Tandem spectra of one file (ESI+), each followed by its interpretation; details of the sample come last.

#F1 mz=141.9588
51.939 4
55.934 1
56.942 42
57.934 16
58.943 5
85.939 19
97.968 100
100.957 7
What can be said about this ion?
Likely inorganic or metal-containing ion. It comes off at 804 s.

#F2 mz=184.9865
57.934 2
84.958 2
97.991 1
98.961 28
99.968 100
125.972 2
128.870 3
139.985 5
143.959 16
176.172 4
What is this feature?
Likely inorganic or metal-containing ion. It comes off at 803 s.

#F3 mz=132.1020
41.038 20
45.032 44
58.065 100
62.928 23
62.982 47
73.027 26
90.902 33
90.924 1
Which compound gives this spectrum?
Likely formula C6H13NO2 ([M+H]+, ion C6H14NO2+). It comes off at 802 s.

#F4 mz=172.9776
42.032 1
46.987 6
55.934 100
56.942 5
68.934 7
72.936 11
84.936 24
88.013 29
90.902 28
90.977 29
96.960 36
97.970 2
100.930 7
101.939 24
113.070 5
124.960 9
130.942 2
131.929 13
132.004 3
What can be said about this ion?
Likely inorganic or metal-containing ion. It comes off at 805 s.

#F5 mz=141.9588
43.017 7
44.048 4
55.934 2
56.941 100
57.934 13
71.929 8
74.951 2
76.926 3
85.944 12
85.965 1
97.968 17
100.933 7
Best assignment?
Likely inorganic or metal-containing ion. It comes off at 803 s.

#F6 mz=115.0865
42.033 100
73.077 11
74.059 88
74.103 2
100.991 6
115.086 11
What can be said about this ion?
Best ion formula, uncertain: C5H11N2O+. It comes off at 797 s.
Peak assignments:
- m/z 42.033 C2H4N+ loss of C3H7NO
- m/z 73.077 C3H9N2+ loss of C2H2O
- m/z 74.059 C3H8NO+ loss of C2H3N
- m/z 115.086 precursor

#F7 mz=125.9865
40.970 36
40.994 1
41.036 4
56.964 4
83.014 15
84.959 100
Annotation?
Likely inorganic or metal-containing ion. It comes off at 802 s.

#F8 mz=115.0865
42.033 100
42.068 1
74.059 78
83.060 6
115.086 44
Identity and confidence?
Best ion formula, uncertain: C5H11N2O+. A better scan would help confirm this. It comes off at 795 s.
Peak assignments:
- m/z 42.033 C2H4N+ loss of C3H7NO
- m/z 74.059 C3H8NO+ loss of C2H3N
- m/z 83.060 C4H7N2+ loss of CH4O
- m/z 115.086 precursor

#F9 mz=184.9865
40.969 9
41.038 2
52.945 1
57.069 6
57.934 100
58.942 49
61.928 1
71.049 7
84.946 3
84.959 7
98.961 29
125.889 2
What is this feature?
Likely inorganic or metal-containing ion. It comes off at 803 s.

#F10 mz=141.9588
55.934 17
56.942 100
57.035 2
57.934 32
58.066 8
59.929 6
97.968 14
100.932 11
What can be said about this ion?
Likely inorganic or metal-containing ion. It comes off at 804 s.

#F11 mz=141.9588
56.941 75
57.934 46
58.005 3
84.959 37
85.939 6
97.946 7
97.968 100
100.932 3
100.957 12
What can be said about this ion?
Likely inorganic or metal-containing ion. It comes off at 803 s.

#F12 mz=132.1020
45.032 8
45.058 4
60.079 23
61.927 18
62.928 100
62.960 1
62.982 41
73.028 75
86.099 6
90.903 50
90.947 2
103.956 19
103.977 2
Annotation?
Best ion formula, uncertain: C6H14NO2+. Some main peaks are unassigned, so the spectrum may be mixed. It comes off at 802 s.

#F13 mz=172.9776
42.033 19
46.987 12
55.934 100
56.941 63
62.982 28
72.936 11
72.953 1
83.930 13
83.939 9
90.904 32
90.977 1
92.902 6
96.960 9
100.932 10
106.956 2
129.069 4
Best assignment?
Likely inorganic or metal-containing ion. It comes off at 805 s.

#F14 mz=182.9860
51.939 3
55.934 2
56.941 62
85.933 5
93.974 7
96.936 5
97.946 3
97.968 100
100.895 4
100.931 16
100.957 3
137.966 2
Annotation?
Likely iron adduct ion: FeC5H7N2O2+. It comes off at 804 s.

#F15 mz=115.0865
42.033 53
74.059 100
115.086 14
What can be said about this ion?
Best ion formula, uncertain: C5H11N2O+. A better scan would help confirm this. It comes off at 791 s.
Peak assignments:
- m/z 42.033 C2H4N+ loss of C3H7NO
- m/z 74.059 C3H8NO+ loss of C2H3N
- m/z 115.086 precursor

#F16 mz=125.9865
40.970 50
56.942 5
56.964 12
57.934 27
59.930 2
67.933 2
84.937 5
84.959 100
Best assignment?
Likely inorganic or metal-containing ion. A better scan would help confirm this. It comes off at 803 s.

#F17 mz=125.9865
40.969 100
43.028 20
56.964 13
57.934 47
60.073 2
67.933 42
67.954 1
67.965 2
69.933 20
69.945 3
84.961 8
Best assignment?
Likely inorganic or metal-containing ion. It comes off at 802 s.

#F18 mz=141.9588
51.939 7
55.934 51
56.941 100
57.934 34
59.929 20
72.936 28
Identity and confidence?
Likely inorganic or metal-containing ion. It comes off at 804 s.

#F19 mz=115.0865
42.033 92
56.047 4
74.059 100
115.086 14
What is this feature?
Best ion formula, uncertain: C5H11N2O+. A better scan would help confirm this. It comes off at 799 s.
Peak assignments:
- m/z 42.033 C2H4N+ loss of C3H7NO
- m/z 74.059 C3H8NO+ loss of C2H3N
- m/z 115.086 precursor

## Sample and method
Acquired on: 6545 Q-TOF LC/MS
Study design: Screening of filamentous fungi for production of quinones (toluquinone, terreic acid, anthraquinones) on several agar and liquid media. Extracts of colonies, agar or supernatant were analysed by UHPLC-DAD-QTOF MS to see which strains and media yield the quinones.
This injection: run type: blank
Project: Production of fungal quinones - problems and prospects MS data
